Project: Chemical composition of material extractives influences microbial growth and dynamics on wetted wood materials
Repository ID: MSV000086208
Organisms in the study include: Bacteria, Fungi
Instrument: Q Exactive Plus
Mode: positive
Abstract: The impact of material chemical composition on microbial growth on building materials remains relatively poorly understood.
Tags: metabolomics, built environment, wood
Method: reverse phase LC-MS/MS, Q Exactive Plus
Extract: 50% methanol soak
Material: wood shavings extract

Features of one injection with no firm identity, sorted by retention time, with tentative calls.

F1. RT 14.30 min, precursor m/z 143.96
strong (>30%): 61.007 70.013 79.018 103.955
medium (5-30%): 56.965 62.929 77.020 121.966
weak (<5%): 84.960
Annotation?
Likely inorganic or metal-containing ion. This scan alone may not settle the call.

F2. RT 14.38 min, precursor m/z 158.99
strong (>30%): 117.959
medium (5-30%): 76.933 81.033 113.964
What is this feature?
Likely inorganic or metal-containing ion.

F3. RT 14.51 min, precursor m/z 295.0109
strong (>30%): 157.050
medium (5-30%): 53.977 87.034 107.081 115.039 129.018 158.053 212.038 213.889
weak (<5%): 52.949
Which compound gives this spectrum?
Unassigned.
